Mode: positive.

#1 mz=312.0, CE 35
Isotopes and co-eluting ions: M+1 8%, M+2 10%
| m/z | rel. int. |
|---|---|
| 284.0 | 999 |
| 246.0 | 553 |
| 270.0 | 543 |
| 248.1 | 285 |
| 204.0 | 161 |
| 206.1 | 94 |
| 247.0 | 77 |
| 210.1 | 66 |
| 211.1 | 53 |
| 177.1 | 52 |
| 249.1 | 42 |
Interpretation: Reads as inorganic or metal-containing ion. This scan alone may not settle the call. Eluted at 1.4 min.

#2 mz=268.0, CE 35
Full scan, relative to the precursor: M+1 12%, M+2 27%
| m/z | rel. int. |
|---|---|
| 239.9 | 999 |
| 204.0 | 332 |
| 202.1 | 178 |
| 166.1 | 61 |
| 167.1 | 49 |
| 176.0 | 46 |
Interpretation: Reads as inorganic or metal-containing ion. This scan alone may not settle the call. Eluted at 1.4 min.

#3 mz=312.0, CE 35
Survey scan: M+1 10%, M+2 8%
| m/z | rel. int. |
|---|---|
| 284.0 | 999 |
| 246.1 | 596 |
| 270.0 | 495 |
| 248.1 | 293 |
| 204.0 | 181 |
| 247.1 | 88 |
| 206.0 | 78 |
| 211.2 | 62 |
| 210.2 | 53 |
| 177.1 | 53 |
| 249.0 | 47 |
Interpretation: Reads as inorganic or metal-containing ion. This scan alone may not settle the call. Eluted at 1.4 min.

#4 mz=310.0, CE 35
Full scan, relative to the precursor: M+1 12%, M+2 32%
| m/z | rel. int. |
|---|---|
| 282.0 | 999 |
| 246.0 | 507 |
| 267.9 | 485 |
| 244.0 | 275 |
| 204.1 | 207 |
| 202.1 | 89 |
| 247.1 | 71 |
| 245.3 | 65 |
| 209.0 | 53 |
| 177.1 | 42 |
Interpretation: Reads as inorganic or metal-containing ion. This scan alone may not settle the call. Eluted at 1.3 min.

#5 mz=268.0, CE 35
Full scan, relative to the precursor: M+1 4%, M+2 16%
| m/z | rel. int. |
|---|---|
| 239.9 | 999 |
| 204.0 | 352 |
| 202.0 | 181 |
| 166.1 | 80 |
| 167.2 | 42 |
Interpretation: Reads as inorganic or metal-containing ion. This scan alone may not settle the call. Eluted at 1.4 min.

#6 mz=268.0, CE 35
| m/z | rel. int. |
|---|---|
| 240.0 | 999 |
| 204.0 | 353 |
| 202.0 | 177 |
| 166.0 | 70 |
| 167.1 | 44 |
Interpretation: Reads as inorganic or metal-containing ion. This scan alone may not settle the call. Eluted at 1.3 min.

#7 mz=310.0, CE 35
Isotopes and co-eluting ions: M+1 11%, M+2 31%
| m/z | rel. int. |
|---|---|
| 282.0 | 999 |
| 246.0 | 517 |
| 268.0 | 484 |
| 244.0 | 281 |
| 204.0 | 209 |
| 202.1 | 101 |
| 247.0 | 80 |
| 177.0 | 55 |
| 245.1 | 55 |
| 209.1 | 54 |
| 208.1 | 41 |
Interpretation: Reads as inorganic or metal-containing ion. This scan alone may not settle the call. Eluted at 1.4 min.

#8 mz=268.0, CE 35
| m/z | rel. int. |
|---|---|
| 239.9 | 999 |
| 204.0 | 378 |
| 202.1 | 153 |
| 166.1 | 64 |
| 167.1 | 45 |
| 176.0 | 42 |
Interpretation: Reads as inorganic or metal-containing ion. Eluted at 1.4 min.

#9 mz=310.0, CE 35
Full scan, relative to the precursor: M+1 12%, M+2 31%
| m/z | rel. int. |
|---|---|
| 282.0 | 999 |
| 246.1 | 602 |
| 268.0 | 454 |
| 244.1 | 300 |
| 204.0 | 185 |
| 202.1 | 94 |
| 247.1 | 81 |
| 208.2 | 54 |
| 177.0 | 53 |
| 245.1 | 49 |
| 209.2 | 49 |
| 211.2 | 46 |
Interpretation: Reads as inorganic or metal-containing ion. This scan alone may not settle the call. Eluted at 1.4 min.

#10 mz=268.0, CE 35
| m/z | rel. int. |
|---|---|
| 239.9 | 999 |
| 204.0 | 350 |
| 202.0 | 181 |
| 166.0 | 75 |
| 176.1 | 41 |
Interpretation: Reads as inorganic or metal-containing ion. This scan alone may not settle the call. Eluted at 1.3 min.

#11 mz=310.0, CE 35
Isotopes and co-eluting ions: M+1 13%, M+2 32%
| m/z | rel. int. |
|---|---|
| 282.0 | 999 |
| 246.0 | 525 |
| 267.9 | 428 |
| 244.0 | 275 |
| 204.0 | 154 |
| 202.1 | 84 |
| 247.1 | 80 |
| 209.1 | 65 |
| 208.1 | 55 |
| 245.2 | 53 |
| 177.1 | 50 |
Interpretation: Reads as inorganic or metal-containing ion. This scan alone may not settle the call. Eluted at 1.3 min.

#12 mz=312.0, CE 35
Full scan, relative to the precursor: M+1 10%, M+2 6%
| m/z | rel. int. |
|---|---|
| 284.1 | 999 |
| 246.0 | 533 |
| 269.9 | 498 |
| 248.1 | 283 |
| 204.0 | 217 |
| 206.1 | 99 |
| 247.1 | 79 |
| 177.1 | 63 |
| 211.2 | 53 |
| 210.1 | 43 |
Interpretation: Reads as inorganic or metal-containing ion. This scan alone may not settle the call. Eluted at 1.3 min.

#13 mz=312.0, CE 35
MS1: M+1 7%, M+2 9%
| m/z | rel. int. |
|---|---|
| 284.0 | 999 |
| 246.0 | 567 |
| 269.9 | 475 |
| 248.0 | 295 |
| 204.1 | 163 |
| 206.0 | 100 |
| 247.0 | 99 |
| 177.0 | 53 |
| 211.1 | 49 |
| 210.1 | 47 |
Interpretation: Reads as inorganic or metal-containing ion. This scan alone may not settle the call. Eluted at 1.3 min.

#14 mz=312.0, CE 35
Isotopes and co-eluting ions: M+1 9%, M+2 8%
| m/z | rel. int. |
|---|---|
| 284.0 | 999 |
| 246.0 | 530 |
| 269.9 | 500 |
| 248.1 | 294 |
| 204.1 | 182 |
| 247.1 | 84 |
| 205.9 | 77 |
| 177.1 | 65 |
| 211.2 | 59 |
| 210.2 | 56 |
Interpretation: Reads as inorganic or metal-containing ion. This scan alone may not settle the call. Eluted at 1.4 min.

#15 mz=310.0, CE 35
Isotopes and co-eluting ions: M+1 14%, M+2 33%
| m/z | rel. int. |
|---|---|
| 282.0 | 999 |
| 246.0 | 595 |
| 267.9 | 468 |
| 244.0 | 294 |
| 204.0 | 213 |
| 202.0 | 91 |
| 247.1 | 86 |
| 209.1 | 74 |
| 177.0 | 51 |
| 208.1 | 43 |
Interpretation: Reads as inorganic or metal-containing ion. This scan alone may not settle the call. Eluted at 1.4 min.

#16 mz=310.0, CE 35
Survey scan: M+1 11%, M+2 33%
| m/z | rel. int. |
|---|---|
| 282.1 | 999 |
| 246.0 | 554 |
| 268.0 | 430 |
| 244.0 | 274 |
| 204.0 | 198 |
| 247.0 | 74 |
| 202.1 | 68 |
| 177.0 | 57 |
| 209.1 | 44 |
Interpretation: Reads as inorganic or metal-containing ion. This scan alone may not settle the call. Eluted at 1.4 min.

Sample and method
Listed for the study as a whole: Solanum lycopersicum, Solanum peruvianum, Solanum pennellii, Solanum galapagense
MS platform: LTQ-FT (Thermo Fisher Scientific)
Sample metadata: organism: Solanum habrochaites; cultivar: LA1777; tissue: fruit
Study: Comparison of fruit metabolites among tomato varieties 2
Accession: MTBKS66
